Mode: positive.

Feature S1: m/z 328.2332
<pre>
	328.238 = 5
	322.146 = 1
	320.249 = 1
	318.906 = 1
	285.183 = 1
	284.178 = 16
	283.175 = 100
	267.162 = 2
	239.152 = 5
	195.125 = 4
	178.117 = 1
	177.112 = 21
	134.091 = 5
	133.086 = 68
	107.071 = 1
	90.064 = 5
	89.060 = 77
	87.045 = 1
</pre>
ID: Tentatively CCOCCOCCOCCOCCOCCOCCO (C14H30O7, [M+NH4]+). Elutes at 92 s.
Annotated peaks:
- 89.060 C4H9O2+
- 133.086 C6H13O3+
- 177.112 C8H17O4+
- 283.175 C12H27O7+
Possible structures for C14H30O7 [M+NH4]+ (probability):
- 0.62 CCOCCOCCOCCOCCOCCOCCO
- 0.38 other

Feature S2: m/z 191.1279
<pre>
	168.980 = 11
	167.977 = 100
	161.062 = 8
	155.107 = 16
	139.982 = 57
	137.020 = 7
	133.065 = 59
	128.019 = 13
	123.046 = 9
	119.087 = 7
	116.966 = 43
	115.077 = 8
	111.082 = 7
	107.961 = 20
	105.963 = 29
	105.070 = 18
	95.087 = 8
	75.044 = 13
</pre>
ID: Ion formula probably C9H19O4+. Another ion of the same compound would help confirm this. Much of the strong signal is not assigned to this ion. Elutes at 92 s.

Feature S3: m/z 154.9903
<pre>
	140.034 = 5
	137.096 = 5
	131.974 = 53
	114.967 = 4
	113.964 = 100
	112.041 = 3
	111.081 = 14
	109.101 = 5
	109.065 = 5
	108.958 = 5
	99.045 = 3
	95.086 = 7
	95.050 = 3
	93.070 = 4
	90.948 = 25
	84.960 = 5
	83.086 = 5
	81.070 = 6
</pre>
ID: Reads as iron adduct ion (FeC4H7N2O+). Elutes at 93 s.

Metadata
Organism or sample type: Zea mays with Bacillus subtilis
Instrument: Q-Exactive
Preparation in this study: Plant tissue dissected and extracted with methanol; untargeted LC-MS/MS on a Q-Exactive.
Run details: treatment: Bacillus subtilis inoculation; extract: methanol; material: corn plant tissue
Study: Corn-Bacillus Interaction V
MassIVE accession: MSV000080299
